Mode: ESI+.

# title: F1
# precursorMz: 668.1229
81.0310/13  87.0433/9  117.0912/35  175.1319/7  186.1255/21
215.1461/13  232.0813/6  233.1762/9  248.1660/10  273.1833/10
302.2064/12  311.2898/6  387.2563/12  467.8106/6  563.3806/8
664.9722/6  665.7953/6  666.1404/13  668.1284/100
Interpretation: Small ions: 117.0912 C6H13O2+, 87.0433 C4H7O2+. Formula: undetermined. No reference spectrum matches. Retention 10.0 min.

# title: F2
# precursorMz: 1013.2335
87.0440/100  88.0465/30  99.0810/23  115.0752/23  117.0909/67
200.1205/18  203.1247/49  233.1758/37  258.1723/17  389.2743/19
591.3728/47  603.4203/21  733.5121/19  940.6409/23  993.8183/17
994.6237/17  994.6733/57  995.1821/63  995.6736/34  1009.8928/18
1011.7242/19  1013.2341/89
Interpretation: Small ions: 99.0810 C6H11O+, 87.0440 C4H7O2+. Formula: undetermined. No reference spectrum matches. Retention 10.2 min.

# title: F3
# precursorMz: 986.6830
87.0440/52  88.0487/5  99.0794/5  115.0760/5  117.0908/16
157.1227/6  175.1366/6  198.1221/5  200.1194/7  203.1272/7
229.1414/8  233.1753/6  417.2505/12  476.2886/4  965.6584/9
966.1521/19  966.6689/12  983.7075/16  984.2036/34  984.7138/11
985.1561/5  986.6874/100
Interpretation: Small ions: 157.1227 C9H17O2+, 115.0760 C6H11O2+, 87.0440 C4H7O2+. Formula: undetermined. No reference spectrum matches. Retention 10.0 min.

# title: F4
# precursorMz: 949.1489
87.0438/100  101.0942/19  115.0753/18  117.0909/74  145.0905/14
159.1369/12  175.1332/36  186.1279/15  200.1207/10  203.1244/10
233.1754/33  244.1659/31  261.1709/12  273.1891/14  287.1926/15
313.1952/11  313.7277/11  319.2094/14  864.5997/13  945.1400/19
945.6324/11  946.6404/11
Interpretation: Small ions: 115.0753 C6H11O2+, 87.0438 C4H7O2+. Formula: undetermined. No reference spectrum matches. Retention 9.8 min.

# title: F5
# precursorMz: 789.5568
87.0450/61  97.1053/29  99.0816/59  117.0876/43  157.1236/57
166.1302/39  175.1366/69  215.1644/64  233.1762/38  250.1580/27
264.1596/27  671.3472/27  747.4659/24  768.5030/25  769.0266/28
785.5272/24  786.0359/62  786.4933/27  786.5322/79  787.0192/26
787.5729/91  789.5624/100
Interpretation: Formula: undetermined. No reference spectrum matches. Retention 9.4 min.

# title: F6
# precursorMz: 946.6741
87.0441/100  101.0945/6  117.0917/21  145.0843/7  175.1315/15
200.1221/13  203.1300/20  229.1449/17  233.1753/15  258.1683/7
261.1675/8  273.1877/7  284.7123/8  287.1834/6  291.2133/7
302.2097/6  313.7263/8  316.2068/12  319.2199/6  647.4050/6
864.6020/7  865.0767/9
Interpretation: Small ions: 117.0917 C6H13O2+, 87.0441 C4H7O2+. Formula: undetermined. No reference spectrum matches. Retention 9.8 min.

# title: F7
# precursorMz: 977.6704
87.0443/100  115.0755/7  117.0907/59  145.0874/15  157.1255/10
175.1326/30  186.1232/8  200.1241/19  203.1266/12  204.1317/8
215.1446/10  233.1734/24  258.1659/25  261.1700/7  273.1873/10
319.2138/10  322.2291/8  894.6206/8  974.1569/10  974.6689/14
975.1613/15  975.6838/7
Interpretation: Small ions: 115.0755 C6H11O2+, 87.0443 C4H7O2+. Formula: undetermined. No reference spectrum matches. Retention 10.0 min.

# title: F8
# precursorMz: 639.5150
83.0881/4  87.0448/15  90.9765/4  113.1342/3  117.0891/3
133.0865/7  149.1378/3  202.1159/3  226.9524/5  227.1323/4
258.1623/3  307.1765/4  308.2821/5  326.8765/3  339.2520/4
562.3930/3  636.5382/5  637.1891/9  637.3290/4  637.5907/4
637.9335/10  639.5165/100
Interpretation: Small ions: 133.0865 C6H13O3+, 87.0448 C4H7O2+. Formula: undetermined. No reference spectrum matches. Retention 10.1 min.

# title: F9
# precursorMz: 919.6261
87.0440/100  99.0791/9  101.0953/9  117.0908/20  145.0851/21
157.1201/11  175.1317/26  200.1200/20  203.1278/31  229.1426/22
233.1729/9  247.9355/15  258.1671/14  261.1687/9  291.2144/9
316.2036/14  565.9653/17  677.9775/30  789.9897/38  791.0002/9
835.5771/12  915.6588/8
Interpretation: Small ions: 87.0440 C4H7O2+. Formula: undetermined. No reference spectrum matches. Retention 9.6 min.

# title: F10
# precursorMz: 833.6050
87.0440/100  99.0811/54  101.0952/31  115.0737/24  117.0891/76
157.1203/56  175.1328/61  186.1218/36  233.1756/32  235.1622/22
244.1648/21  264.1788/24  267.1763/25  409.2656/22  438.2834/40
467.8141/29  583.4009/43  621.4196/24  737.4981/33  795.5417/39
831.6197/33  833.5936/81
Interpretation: Small ions: 99.0811 C6H11O+, 87.0440 C4H7O2+. Formula: undetermined. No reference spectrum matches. Retention 9.6 min.

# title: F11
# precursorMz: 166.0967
82.0264/6  84.0431/4  124.0350/5  124.0861/100 [C6H10N3+ loss of C2H2O]  166.0984/89 [precursor]
Interpretation: Ion C8H12N3O+, likely [M+H]+ of C8H11N3O; structure open. Likely class: Organonitrogen compounds. This scan alone may not settle the call. Retention 9.6 min.
Chance of each structure for C8H11N3O [M+H]+: N-(2,5-dimethylpyrimidin-4-yl)acetamide, CC(=O)Nc1nc(C)ncc1C (in silico) 6%; N-(2,6-dimethylpyrimidin-4-yl)acetamide, CC(=O)Nc1cc(C)nc(C)n1 (in silico) 5%; N-(4,6-dimethylpyrimidin-2-yl)acetamide, CC(=O)Nc1nc(C)cc(C)n1 5%; not listed 84%

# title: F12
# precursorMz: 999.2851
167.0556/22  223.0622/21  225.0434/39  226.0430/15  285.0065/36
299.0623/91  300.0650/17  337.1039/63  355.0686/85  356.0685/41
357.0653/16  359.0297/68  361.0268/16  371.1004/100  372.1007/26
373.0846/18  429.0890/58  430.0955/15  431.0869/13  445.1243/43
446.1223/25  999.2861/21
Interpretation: Reads as siloxane background ion. Retention 10.4 min.

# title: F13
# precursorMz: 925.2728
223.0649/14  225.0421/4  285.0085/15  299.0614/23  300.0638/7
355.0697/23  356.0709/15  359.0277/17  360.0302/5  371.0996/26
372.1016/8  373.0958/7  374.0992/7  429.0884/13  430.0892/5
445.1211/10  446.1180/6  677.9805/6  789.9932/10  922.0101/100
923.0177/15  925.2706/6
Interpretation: Reads as siloxane background ion. This scan alone may not settle the call. Retention 9.8 min.

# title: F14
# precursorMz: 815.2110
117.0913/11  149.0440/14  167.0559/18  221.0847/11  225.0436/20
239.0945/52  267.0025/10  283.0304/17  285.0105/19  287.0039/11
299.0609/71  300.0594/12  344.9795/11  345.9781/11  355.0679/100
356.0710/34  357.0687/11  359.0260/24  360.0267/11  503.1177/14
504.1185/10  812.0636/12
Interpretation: Reads as siloxane background ion. Retention 9.4 min.

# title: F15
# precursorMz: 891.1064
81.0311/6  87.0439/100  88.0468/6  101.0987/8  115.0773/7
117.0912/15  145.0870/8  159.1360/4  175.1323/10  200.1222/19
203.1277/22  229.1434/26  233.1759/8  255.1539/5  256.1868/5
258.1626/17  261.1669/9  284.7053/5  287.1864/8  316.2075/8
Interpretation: Small ions: 117.0912 C6H13O2+, 87.0439 C4H7O2+. Formula: undetermined. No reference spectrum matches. Retention 9.5 min.

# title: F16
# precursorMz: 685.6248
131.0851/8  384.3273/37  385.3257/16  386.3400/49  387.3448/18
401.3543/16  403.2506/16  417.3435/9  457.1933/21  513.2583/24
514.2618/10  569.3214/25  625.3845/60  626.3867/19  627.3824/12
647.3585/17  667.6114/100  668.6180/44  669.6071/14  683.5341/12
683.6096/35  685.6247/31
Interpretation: Ion formula probably C44H81N2O3+. This scan alone may not settle the call. Retention 9.6 min.

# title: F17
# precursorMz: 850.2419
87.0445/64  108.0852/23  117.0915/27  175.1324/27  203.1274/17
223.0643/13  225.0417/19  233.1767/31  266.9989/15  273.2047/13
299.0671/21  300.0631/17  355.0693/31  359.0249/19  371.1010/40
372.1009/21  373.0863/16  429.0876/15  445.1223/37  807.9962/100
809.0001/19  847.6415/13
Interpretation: Small ions: 117.0915 C6H13O2+, 87.0445 C4H7O2+. Formula: undetermined. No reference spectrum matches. Retention 9.4 min.

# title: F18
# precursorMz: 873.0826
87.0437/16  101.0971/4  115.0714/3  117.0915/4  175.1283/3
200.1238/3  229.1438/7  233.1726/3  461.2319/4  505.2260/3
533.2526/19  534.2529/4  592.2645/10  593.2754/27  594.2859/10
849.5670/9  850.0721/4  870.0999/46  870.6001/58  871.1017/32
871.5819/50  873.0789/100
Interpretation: Small ions: 117.0915 C6H13O2+, 87.0437 C4H7O2+. Formula: undetermined. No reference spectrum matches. Retention 9.4 min.

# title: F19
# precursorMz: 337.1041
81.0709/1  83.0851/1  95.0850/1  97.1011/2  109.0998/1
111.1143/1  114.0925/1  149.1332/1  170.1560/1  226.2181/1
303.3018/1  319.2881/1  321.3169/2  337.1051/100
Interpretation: Ion formula probably C18H18NaO5+. The call may need more than this one scan. Retention 9.5 min.

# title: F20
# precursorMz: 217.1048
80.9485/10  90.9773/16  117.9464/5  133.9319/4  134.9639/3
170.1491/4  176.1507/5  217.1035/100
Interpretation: Reads as inorganic or metal-containing ion. Retention 10.1 min.

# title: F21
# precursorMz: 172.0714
130.0607/100 [C4H8N3O2+ loss of C2H2O]  131.0636/5  172.0707/42 [precursor]
Interpretation: Ion C6H10N3O3+, likely [M+H]+ of C6H9N3O3; structure open. Retention 9.6 min.

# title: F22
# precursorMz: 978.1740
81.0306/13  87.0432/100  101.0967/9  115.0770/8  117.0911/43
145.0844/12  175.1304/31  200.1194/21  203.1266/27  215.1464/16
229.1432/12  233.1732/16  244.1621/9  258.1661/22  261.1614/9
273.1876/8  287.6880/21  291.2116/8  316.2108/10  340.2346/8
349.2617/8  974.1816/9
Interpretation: Small ions: 117.0911 C6H13O2+, 101.0967 C6H13O+, 87.0432 C4H7O2+. Formula: undetermined. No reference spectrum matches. Retention 10.0 min.

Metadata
Mass spectrometer: maXis
Study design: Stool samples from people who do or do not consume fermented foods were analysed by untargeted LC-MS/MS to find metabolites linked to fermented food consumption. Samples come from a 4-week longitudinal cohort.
This injection: run type: blank
Study: Danone fermentation study
MassIVE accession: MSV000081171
